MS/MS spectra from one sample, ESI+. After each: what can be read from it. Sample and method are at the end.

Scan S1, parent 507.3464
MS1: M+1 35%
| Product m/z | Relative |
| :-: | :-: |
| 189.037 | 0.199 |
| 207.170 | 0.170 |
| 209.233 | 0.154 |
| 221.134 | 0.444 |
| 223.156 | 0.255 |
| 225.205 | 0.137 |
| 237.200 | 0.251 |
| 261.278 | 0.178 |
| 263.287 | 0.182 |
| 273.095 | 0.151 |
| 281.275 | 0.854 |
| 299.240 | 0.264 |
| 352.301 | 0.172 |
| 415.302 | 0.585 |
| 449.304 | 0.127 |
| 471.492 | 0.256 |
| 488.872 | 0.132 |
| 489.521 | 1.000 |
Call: No annotation. RT = 104.5 min CE 35.

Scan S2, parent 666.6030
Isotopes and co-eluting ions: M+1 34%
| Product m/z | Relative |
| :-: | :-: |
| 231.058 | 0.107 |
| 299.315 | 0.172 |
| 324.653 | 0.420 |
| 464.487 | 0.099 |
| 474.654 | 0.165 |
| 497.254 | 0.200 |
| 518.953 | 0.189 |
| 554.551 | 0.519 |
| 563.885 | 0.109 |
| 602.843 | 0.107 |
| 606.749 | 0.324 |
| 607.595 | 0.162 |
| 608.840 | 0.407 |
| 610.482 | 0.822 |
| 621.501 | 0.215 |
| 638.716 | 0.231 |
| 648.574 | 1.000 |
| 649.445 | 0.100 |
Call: Ion formula probably C41H80NO5+. This scan alone may not settle the call. Much of the strong signal is not assigned to this ion. RT = 104.9 min CE 35.

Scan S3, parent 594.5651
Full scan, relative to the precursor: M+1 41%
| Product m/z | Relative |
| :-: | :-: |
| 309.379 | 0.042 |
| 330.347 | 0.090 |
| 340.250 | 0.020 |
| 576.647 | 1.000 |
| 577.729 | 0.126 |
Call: Likely inorganic or metal-containing ion. (p = 0.65). RT = 104.8 min CE 35.

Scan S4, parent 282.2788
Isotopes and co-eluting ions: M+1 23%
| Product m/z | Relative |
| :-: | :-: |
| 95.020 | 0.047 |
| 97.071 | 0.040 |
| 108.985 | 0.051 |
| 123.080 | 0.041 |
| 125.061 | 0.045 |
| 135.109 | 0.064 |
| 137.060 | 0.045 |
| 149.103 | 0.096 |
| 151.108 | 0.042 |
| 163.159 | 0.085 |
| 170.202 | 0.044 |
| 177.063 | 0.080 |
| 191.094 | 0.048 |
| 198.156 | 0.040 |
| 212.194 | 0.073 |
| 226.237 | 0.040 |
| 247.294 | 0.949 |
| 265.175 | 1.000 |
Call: Ion formula probably C18H36NO+. Much of the strong signal is not assigned to this ion. RT = 104.8 min CE 35.

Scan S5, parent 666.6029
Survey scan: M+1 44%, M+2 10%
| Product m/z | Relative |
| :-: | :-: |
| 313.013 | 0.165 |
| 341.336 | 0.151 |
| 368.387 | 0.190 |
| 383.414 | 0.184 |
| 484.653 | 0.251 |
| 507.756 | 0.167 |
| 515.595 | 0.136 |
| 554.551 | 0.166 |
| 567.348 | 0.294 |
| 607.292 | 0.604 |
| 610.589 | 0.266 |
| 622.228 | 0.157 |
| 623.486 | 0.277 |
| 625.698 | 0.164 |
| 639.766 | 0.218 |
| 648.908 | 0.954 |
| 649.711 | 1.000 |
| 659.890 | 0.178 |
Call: Ion formula probably C41H80NO5+. This scan alone may not settle the call. Much of the strong signal is not assigned to this ion. RT = 103.0 min CE 35.

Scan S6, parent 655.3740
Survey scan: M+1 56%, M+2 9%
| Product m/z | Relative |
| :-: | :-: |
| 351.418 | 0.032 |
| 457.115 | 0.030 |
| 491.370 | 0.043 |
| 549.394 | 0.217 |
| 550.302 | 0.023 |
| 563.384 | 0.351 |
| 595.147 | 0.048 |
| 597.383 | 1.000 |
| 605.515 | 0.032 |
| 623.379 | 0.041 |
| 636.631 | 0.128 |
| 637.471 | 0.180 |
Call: Tentative formulas, best first: C40H51N2O6+, score 0.29; C32H55N4O8S+, score 0.15. RT = 103.1 min CE 35.

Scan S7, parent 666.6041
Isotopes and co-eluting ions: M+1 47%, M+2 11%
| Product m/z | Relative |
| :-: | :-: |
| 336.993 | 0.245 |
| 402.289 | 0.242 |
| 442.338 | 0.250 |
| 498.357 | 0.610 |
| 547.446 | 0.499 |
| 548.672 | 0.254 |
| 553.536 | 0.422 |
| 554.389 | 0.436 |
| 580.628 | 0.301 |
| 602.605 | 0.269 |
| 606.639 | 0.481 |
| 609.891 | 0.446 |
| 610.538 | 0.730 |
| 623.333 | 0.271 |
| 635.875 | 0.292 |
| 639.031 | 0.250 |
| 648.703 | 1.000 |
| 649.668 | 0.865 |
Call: Ion formula probably C41H80NO5+. This scan alone may not settle the call. Much of the strong signal is not assigned to this ion. RT = 104.9 min CE 35.

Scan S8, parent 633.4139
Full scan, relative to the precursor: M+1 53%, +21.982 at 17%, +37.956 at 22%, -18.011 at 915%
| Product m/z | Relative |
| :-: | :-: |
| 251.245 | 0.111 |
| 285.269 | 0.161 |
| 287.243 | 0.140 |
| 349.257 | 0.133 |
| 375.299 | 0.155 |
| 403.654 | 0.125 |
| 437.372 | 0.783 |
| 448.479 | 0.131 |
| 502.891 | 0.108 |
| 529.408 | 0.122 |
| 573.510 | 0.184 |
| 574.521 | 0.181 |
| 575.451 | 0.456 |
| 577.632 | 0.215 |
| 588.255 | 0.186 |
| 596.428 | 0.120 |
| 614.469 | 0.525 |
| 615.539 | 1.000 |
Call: Ion formula probably C40H57O6+. Much of the strong signal is not assigned to this ion. RT = 103.2 min CE 35.

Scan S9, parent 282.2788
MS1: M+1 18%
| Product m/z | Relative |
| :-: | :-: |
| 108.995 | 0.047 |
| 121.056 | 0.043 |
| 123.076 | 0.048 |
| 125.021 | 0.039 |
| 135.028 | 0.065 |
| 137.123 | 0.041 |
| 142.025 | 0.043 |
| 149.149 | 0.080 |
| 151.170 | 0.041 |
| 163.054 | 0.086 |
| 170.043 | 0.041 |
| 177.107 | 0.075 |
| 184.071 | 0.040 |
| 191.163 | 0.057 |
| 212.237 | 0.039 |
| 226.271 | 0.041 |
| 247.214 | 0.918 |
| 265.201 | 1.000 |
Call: Ion formula probably C18H36NO+. Much of the strong signal is not assigned to this ion. RT = 104.8 min CE 35.

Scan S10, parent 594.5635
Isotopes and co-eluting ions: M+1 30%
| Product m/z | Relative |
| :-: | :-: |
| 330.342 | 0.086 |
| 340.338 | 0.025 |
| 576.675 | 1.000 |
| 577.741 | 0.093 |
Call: Likely inorganic or metal-containing ion. This scan alone may not settle the call. (p = 0.78). RT = 104.9 min CE 35.

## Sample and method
Listed for the study as a whole: Petroselinum crispum, blank sample
Acquired on: LTQ-FT (Thermo Fisher Scientific)
This injection: treatment: cultivation shelf grown; cultivar: Paramount; tissue: shoot; organism: Petroselinum crispum
Study: LC-MS analysis of parsley
